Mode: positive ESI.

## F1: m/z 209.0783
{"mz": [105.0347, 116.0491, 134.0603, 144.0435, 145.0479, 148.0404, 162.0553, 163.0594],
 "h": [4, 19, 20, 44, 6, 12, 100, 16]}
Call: No confident match or formula. RT = 1.8 min

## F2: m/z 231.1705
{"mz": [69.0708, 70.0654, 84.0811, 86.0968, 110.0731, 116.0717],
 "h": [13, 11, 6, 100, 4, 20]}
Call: Tentatively H-Ile-Val-OH, CCC(C)C(N)C(=O)NC(C(=O)O)C(C)C or a related isomer (C11H22N2O3, [M+H]+). Confidence 0.58. RT = 0.8 min.
Ranked candidates for C11H22N2O3 [M+H]+: H-Ile-Val-OH, CCC(C)C(N)C(=O)NC(C(=O)O)C(C)C 0.11; Leucylvaline, CC(C)CC(N)C(=O)NC(C(=O)O)C(C)C 0.09; other 0.80
Assigned peaks: 116.0717 C5H10NO2+; 86.0968 C5H12N+; 84.0811 C5H10N+; 70.0654 C4H8N+; 69.0708 C5H9+

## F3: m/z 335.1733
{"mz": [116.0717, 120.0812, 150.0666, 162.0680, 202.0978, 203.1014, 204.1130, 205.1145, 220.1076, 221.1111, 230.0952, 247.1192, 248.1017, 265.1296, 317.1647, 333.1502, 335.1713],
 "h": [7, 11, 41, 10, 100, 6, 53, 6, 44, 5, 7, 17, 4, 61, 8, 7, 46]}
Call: Low-mass fragments fit 120.0812 C8H10N+, 116.0717 C5H10NO2+. RT = 3.0 min

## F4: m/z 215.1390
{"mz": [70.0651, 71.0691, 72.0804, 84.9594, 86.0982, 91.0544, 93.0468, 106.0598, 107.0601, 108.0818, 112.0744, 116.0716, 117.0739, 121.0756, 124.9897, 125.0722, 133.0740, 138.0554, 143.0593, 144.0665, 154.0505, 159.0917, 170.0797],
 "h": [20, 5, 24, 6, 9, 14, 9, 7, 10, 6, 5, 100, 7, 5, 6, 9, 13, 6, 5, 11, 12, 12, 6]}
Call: Tentatively Valylproline, CC(C)C(N)C(=O)N1CCCC1C(=O)O or a related isomer (C10H18N2O3, [M+H]+). Confidence 0.57. RT = 0.6 min.
Ranked candidates for C10H18N2O3 [M+H]+: Valylproline, CC(C)C(N)C(=O)N1CCCC1C(=O)O 0.26; other 0.74
Assigned peaks: 144.0665 C6H10NO3+ (loss of C4H9N); 138.0554 C7H8NO2+ (loss of C3H11NO); 125.0722 C6H9N2O+ (loss of C4H10O2); 121.0756 C7H9N2+ (loss of C3H10O3); 116.0716 C5H10NO2+ (loss of C5H9NO); 108.0818 C7H10N+; 107.0601 C6H7N2+; 91.0544 C7H7+; 72.0804 C4H10N+; 70.0651 C4H8N+

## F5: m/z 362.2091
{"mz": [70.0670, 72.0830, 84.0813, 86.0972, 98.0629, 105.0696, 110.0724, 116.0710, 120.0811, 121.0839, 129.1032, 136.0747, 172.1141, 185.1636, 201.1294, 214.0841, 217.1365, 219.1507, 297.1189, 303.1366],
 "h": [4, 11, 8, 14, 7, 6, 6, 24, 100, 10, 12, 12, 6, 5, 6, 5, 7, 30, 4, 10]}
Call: Best ion formula, uncertain: C19H28N3O4+. Confidence 0.52. RT = 3.2 min.
Ranked candidates for C19H27N3O4 [M+H]+: Val-Phe-Pro, CC(C)C(N)C(=O)NC(Cc1ccccc1)C(=O)N1CCCC1C(=O)O 0.09; Phe-Val-Pro, CC(C)C(NC(=O)C(N)Cc1ccccc1)C(=O)N1CCCC1C(=O)O 0.06; other 0.85
Assigned peaks: 303.1366 C16H19N2O4+ (loss of C3H9N); 219.1507 C13H19N2O+; 214.0841 C8H12N3O4+; 201.1294 C14H17O+; 129.1032 C6H13N2O+; 120.0811 C8H10N+; 116.0710 C5H10NO2+; 110.0724 C5H8N3+; 105.0696 C8H9+; 86.0972 C5H12N+; 84.0813 C5H10N+

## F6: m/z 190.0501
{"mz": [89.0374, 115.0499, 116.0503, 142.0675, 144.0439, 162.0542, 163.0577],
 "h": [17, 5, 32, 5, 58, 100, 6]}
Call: Composition C10H8NO3+; not identified further. A better scan would help confirm this. RT = 1.4 min

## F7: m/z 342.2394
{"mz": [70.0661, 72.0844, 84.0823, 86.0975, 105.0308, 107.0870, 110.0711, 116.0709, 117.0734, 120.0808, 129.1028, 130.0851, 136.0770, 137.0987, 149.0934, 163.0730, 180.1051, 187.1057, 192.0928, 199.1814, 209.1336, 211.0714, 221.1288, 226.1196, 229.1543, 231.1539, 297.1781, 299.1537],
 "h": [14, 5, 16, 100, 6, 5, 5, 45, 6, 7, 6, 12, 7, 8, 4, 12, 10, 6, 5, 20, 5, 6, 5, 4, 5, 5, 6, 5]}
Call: Tentatively Leu-Ile-Pro, CCC(C)C(NC(=O)C(N)CC(C)C)C(=O)N1CCCC1C(=O)O or a related isomer (C17H31N3O4, [M+H]+). Confidence 0.50. RT = 3.2 min.
Assigned peaks: 229.1543 C11H21N2O3+; 226.1196 C10H16N3O3+; 209.1336 C16H17+; 199.1814 C11H23N2O+; 163.0730 C5H11N2O4+; 149.0934 C5H13N2O3+; 136.0770 C8H10NO+; 129.1028 C6H13N2O+; 120.0808 C8H10N+; 116.0709 C5H10NO2+; 110.0711 C5H8N3+; 107.0870 C8H11+; 105.0308 C2H5N2O3+; 86.0975 C5H12N+; 70.0661 C4H8N+

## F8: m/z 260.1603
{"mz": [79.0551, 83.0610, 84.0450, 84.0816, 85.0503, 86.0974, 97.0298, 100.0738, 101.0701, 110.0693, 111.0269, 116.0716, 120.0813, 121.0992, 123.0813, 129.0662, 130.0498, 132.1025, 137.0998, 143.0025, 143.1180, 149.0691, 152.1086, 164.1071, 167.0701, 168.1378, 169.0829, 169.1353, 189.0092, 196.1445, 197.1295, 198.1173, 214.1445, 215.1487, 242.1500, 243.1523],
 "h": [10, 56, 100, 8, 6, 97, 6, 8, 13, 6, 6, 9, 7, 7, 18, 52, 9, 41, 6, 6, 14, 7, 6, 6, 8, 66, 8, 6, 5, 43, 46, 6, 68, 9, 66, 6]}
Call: Tentatively Gln-Leu, CC(C)CC(NC(=O)C(N)CCC(N)=O)C(=O)O or a related isomer (C11H21N3O4, [M+H]+). Likely class: Carboxylic acids and derivatives. Confidence 0.51. RT = 0.5 min.
Ranked candidates for C11H21N3O4 [M+H]+: Gln-Leu, CC(C)CC(NC(=O)C(N)CCC(N)=O)C(=O)O 0.51; Gln-Ile, CCC(C)C(NC(=O)C(N)CCC(N)=O)C(=O)O 0.05; other 0.44
Assigned peaks: 242.1500 C11H20N3O3+ (loss of H2O); 197.1295 C10H17N2O2+ (loss of CH5NO2); 196.1445 C10H18N3O+ (loss of CH2O2 + H2O); 169.1353 C9H17N2O+ (loss of C2H5NO3); 168.1378 C10H18NO+ (loss of CH4N2O3); 167.0701 C9H11O3+ (loss of C2H11N3O); 164.1071 C10H14NO+ (loss of CH8N2O3); 152.1086 C9H14NO+; 143.1180 C7H15N2O+; 132.1025 C6H14NO2+; 130.0498 C5H8NO3+; 129.0662 C5H9N2O2+; 120.0813 C8H10N+; 116.0716 C5H10NO2+; 97.0298 C5H5O2+; 86.0974 C5H12N+; 84.0816 C5H10N+; 84.0450 C4H6NO+; 83.0610 C4H7N2+; 79.0551 C6H7+

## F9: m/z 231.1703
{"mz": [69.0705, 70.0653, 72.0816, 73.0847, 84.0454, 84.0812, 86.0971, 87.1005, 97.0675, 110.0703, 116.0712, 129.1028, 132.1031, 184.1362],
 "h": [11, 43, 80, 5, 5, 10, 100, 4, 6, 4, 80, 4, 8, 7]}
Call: Tentatively H-Ile-Val-OH, CCC(C)C(N)C(=O)NC(C(=O)O)C(C)C or a related isomer (C11H22N2O3, [M+H]+). Confidence 0.58. RT = 0.8 min.
Ranked candidates for C11H22N2O3 [M+H]+: H-Ile-Val-OH, CCC(C)C(N)C(=O)NC(C(=O)O)C(C)C 0.11; Leucylvaline, CC(C)CC(N)C(=O)NC(C(=O)O)C(C)C 0.09; other 0.80
Assigned peaks: 132.1031 C6H14NO2+ (loss of C5H9NO); 129.1028 C6H13N2O+; 116.0712 C5H10NO2+; 86.0971 C5H12N+; 84.0812 C5H10N+; 84.0454 C4H6NO+; 72.0816 C4H10N+; 70.0653 C4H8N+; 69.0705 C5H9+

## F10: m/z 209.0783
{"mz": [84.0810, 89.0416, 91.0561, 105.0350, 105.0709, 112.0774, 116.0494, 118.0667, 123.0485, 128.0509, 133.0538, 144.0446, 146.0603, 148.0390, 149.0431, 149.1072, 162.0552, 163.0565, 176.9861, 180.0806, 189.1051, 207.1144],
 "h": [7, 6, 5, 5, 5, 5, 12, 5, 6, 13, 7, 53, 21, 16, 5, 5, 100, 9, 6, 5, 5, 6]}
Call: Low-mass fragments fit 116.0494 C8H6N+. RT = 0.7 min

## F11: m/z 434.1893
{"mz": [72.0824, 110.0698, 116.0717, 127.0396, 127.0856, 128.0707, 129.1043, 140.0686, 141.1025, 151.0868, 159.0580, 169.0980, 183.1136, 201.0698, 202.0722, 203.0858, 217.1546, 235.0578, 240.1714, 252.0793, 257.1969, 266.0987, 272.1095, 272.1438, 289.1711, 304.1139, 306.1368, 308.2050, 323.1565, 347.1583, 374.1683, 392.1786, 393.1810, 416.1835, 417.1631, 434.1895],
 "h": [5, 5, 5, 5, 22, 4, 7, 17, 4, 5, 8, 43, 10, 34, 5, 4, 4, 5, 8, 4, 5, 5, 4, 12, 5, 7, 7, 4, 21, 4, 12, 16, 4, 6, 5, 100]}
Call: Ion C17H32N5O4S2+, likely [M+H]+ of C17H31N5O4S2; structure open. A better scan would help confirm this. Confidence 0.81. RT = 0.5 min.
Assigned peaks: 434.1895 C17H32N5O4S2+ (precursor); 417.1631 C17H29N4O4S2+ (loss of NH3); 392.1786 C15H30N5O3S2+ (loss of C2H2O); 374.1683 C15H28N5O2S2+ (loss of C2H4O2); 347.1583 C14H27N4O2S2+ (loss of C3H5NO2); 289.1711 C12H25N4O2S+; 272.1438 C12H22N3O2S+; 272.1095 C8H22N3O3S2+; 257.1969 C12H25N4O2+; 240.1714 C12H22N3O2+; 217.1546 C10H21N2O3+; 183.1136 C9H15N2O2+; 169.0980 C8H13N2O2+; 151.0868 C8H11N2O+; 141.1025 C7H13N2O+; 128.0707 C6H10NO2+; 127.0396 C6H7O3+; 116.0717 C5H10NO2+

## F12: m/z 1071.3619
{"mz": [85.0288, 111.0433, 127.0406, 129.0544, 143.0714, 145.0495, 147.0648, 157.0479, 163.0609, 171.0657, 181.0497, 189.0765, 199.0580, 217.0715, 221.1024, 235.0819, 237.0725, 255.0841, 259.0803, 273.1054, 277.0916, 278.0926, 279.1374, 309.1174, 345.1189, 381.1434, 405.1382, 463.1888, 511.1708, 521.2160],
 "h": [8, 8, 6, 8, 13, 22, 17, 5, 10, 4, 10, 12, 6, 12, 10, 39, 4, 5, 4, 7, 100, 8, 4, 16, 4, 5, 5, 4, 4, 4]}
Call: Low-mass fragments fit 143.0714 C7H11O3+, 85.0288 C4H5O2+. RT = 3.2 min

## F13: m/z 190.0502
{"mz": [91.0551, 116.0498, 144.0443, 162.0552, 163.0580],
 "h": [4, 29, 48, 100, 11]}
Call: Likely Kynurenic acid, O=C(O)c1cc(=O)c2ccccc2[nH]1 (C10H7NO3, [M+H]+). Likely class: Quinolines and derivatives. Confidence 0.78. RT = 1.3 min.
Ranked candidates for C10H7NO3 [M+H]+: Kynurenic acid, O=C(O)c1cc(=O)c2ccccc2[nH]1 0.78; 8-hydroxy-2-quinolinecarboxylic acid, O=C(O)c1ccc2cccc(O)c2n1 0.05; other 0.17
Assigned peaks: 162.0552 C9H8NO2+ (loss of CO); 144.0443 C9H6NO+ (loss of CH2O2); 116.0498 C8H6N+ (loss of C2H2O3); 91.0551 C7H7+ (loss of C3HNO3)

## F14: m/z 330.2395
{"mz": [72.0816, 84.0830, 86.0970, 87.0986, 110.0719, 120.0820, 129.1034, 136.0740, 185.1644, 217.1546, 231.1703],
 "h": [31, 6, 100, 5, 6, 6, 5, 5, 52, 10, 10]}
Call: Ion C16H32N3O4+, likely [M+H]+ of C16H31N3O4; structure open. Confidence 0.96. RT = 3.2 min.
Ranked candidates for C16H31N3O4 [M+H]+: Leu-Val-Val, CC(C)CC(N)C(=O)NC(C(=O)NC(C(=O)O)C(C)C)C(C)C 0.11; Ile-Val-Val, CCC(C)C(N)C(=O)NC(C(=O)NC(C(=O)O)C(C)C)C(C)C 0.05; Val-Ile-Val, CCC(C)C(NC(=O)C(N)C(C)C)C(=O)NC(C(=O)O)C(C)C 0.05; Val-Leu-Val, CC(C)CC(NC(=O)C(N)C(C)C)C(=O)NC(C(=O)O)C(C)C 0.03; other 0.76
Assigned peaks: 231.1703 C11H23N2O3+ (loss of C5H9NO); 217.1546 C10H21N2O3+; 185.1644 C10H21N2O+; 129.1034 C6H13N2O+; 120.0820 C8H10N+; 110.0719 C5H8N3+; 86.0970 C5H12N+; 72.0816 C4H10N+

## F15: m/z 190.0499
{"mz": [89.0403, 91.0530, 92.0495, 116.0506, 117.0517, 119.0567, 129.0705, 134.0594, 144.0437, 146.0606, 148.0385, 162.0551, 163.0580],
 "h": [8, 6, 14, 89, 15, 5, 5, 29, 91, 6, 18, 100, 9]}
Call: Likely Kynurenic acid, O=C(O)c1cc(=O)c2ccccc2[nH]1 (C10H7NO3, [M+H]+). A better scan would help confirm this. Confidence 0.74. RT = 1.6 min.
Ranked candidates for C10H7NO3 [M+H]+: Kynurenic acid, O=C(O)c1cc(=O)c2ccccc2[nH]1 0.74; 8-hydroxy-2-quinolinecarboxylic acid, O=C(O)c1ccc2cccc(O)c2n1 0.05; other 0.21
Assigned peaks: 162.0551 C9H8NO2+ (loss of CO); 146.0606 C9H8NO+ (loss of CO2); 116.0506 C8H6N+ (loss of C2H2O3); 92.0495 C6H6N+ (loss of C4H2O3)

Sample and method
Organism or sample type: Homo sapiens
Instrument: maXis
Run details: method: C18 RP-UHPLC, positive ESI, Bruker maXis Impact HD; material: feces (swab extract); extract: 90% ethanol, resuspended in 50% methanol
Study: feeding study
